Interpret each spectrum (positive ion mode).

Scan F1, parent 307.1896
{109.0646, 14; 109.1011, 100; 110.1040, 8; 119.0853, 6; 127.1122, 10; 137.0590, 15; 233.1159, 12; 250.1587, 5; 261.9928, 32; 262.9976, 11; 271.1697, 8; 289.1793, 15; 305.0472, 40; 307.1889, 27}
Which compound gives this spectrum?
Precursor loses H2O to 289.1793. Best ion formula, uncertain: C18H27O4+. Confidence 0.84. Eluted at 2.9 min.

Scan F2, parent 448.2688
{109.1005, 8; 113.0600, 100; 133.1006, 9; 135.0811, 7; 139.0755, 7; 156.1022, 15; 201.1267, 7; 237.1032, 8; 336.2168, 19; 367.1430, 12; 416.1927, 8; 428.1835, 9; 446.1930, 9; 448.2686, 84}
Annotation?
Low-mass fragments fit 156.1022 C8H14NO2+, 135.0811 C9H11O+, 133.1006 C10H13+, 113.0600 C6H9O2+, 109.1005 C8H13+. No formula scored well. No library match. Eluted at 3.0 min.

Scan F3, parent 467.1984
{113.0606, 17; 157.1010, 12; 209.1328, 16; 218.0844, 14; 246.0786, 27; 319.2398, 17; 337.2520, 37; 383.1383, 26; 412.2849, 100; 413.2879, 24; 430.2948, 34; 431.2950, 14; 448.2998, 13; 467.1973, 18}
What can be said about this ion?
Low-mass fragments fit 157.1010 C12H13+, 113.0606 C6H9O2+. No formula scored well. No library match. Eluted at 3.0 min.

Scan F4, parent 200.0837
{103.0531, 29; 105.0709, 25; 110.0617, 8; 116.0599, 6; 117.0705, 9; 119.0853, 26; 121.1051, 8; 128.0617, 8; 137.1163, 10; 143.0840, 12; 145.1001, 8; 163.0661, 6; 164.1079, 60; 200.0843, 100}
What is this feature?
Precursor loses HCl to 164.1079. Best ion formula, uncertain: C10H15ClNO+. Confidence 0.81. Eluted at 3.0 min.
Chance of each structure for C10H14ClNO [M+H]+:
2-chloro-2-nitrosoadamantane, O=NC1(Cl)C2CC3CC(C2)CC1C3 (17%)
2-chloro-4-methyl-4-azatricyclo[4.3.1.03,7]decan-5-one, CN1C(=O)C2CC3CCC2C1C3Cl (8%)
none of these (75%)

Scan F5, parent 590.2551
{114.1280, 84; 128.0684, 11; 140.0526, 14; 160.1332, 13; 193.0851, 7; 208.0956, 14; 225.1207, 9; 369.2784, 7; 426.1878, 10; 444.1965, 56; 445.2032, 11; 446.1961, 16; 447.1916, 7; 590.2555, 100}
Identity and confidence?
Precursor loses C6H10O4 to 444.1965. Low-mass fragments fit 114.1280 C7H16N+. No formula scored well. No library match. Eluted at 3.1 min.

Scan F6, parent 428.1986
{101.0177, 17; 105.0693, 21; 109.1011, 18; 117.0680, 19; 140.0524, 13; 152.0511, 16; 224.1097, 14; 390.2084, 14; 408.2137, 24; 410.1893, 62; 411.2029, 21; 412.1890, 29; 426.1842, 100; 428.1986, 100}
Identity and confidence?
Precursor loses H2O to 410.1893. Best ion formula, uncertain: C25H31ClNO3+. Eluted at 3.1 min.

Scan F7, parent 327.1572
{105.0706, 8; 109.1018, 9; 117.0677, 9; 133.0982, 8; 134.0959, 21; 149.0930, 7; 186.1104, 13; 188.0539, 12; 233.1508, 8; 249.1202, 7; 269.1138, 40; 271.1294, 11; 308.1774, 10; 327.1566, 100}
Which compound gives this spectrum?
Best ion formula, uncertain: C18H24NaO4+. Eluted at 3.2 min.

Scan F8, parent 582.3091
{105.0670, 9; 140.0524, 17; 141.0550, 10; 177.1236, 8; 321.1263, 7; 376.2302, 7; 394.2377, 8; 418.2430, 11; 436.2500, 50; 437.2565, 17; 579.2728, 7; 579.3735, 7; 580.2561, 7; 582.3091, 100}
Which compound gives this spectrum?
Precursor loses C6H10O4 to 436.2500. Low-mass fragments fit 141.0550 C7H9O3+. No formula scored well. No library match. Eluted at 3.2 min.

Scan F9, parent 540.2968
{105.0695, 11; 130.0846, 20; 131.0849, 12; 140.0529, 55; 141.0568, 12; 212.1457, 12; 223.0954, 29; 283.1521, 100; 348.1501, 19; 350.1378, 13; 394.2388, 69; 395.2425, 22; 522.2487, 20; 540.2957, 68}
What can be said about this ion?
Precursor loses C6H10O4 to 394.2388. Low-mass fragments fit 131.0849 C10H11+, 105.0695 C8H9+. No formula scored well. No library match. Eluted at 3.2 min.

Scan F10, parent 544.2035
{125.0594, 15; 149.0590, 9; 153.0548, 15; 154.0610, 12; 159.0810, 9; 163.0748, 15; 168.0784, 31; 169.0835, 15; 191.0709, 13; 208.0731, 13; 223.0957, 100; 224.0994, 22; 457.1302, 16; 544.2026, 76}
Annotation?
No formula scored well. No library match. Eluted at 3.3 min.

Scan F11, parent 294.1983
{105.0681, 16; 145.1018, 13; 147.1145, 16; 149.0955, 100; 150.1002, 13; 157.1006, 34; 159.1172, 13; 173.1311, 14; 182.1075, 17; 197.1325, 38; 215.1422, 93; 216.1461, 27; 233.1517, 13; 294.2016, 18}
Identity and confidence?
Low-mass fragments fit 159.1172 C12H15+, 145.1018 C11H13+. Ranked ion formulas (unconfirmed): C19H24N3+ 0.14. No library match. Eluted at 3.3 min.

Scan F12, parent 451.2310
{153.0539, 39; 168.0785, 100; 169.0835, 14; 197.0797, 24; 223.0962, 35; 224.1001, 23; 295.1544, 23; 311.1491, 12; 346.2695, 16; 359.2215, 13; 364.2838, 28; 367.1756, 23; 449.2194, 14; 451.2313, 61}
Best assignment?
No formula scored well. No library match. Eluted at 3.3 min.

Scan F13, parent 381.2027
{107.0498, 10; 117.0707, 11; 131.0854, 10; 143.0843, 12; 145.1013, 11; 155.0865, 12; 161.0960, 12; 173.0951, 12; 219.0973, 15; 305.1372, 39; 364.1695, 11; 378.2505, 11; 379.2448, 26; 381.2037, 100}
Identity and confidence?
Best ion formula, uncertain: C22H30NaO4+. A better scan would help confirm this. Eluted at 3.4 min.

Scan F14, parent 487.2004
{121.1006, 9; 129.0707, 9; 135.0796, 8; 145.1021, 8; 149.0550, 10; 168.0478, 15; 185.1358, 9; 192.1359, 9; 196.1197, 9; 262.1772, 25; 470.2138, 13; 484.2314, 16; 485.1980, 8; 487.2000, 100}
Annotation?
Low-mass fragments fit 145.1021 C11H13+, 129.0707 C10H9+, 121.1006 C9H13+. No formula scored well. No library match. Eluted at 3.4 min.

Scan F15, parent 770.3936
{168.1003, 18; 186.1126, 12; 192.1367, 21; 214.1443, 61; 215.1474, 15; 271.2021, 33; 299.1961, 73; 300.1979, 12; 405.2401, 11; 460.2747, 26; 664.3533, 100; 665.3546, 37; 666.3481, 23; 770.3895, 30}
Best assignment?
No formula scored well. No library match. Eluted at 3.5 min.

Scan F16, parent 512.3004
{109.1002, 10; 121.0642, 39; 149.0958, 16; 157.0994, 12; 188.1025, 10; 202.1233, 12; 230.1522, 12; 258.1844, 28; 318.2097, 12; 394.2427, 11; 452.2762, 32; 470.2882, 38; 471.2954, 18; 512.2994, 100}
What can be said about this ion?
Precursor loses C2H2O to 470.2882, C2H4O2 to 452.2762. No formula scored well. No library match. Eluted at 3.6 min.

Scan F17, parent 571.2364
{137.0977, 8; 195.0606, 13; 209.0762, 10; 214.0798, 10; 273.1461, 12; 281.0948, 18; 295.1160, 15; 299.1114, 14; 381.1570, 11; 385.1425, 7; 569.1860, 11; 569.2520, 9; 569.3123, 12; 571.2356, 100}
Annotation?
The ion is C25H40NaO13+. A better scan would help confirm this. Eluted at 3.6 min.

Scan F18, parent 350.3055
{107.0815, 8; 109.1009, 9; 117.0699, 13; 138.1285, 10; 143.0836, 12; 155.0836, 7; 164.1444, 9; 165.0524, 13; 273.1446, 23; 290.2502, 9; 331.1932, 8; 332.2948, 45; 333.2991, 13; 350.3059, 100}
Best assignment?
Precursor loses H2O to 332.2948. The ion is C22H40NO2+. Eluted at 3.6 min.

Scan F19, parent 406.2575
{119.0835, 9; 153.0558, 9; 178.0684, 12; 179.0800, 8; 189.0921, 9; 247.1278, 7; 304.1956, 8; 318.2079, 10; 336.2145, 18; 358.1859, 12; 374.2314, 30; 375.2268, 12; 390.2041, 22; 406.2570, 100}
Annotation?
Precursor loses CH4O to 374.2314. No formula scored well. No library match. Eluted at 3.6 min.

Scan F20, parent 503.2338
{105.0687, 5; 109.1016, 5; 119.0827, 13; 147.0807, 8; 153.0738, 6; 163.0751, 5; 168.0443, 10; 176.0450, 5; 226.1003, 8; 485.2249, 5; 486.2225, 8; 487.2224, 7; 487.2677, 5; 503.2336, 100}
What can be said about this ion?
Precursor loses H2O to 485.2249. Low-mass fragments fit 109.1016 C8H13+. No formula scored well. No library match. Eluted at 3.6 min.

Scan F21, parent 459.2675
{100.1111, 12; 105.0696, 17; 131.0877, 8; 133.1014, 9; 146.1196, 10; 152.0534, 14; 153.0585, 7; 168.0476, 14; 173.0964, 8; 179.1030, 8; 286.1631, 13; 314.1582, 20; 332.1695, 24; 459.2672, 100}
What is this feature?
Best ion formula, uncertain: C26H39N2O3S+. A better scan would help confirm this. Confidence 0.68. Eluted at 3.7 min.

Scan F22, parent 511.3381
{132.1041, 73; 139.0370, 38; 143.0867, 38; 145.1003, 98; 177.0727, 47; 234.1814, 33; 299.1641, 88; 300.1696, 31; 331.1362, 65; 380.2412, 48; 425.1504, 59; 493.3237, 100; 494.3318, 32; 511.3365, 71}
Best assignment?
No formula scored well. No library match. Eluted at 3.8 min.

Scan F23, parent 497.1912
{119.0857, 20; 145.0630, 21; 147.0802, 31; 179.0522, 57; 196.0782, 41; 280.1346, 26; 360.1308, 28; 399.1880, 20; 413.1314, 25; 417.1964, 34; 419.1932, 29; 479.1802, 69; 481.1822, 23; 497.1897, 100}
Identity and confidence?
Precursor loses H2O to 479.1802. Low-mass fragments fit 119.0857 C9H11+. No formula scored well. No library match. Eluted at 3.8 min.

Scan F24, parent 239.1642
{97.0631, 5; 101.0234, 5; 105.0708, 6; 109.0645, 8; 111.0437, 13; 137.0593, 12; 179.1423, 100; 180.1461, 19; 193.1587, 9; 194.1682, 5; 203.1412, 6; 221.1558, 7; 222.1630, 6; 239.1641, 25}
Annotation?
Precursor loses C2H4O2 to 179.1423. Main product ions: 179.1423 C12H19O+, 111.0437 C6H7O2+. Best ion formula, uncertain: C14H23O3+. Confidence 0.80. Eluted at 3.8 min.

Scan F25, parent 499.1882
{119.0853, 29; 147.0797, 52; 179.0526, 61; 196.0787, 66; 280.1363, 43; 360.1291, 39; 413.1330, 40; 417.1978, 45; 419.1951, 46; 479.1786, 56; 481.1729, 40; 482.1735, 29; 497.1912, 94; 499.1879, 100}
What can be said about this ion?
Low-mass fragments fit 119.0853 C9H11+. No formula scored well. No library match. Eluted at 3.8 min.

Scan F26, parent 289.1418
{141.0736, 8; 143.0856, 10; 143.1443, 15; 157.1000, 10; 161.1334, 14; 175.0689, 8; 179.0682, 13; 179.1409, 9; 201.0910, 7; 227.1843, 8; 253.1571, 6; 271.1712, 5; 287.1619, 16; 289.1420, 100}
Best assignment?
Precursor loses C5H8O4 to 157.1000. Best ion formula, uncertain: C15H22NaO4+. Eluted at 3.8 min.

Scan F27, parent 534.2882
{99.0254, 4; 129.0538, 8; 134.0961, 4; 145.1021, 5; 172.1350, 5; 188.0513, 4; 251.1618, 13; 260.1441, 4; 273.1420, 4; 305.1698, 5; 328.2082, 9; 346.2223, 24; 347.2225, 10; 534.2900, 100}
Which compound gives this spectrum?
Low-mass fragments fit 145.1021 C11H13+, 134.0961 C9H12N+. No formula scored well. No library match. Eluted at 4.0 min.

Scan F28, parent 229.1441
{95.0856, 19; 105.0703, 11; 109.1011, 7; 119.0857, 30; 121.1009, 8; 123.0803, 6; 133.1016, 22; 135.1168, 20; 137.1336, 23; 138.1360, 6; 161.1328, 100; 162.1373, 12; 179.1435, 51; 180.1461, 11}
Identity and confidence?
Best ion formula, uncertain: C12H21O4+. Eluted at 4.0 min.

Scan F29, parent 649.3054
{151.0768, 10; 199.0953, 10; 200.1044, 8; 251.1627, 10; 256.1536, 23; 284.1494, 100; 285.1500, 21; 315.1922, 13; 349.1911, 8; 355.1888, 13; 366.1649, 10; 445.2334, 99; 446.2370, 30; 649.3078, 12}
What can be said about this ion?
Peaks explained: 284.1494 C14H22NO5+, 256.1536 C13H22NO4+. Ion C35H45N4O6S+, likely [M+H]+ of C35H44N4O6S; structure open. Confidence 0.80. Eluted at 4.1 min.

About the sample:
Species: Cyanobacteria
Instrument: maXis
Study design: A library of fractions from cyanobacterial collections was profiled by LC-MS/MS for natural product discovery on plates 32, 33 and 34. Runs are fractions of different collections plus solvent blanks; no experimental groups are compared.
Study: Cyanobacteria Plate 32 33 34
Keywords: cyanobacterial extracts
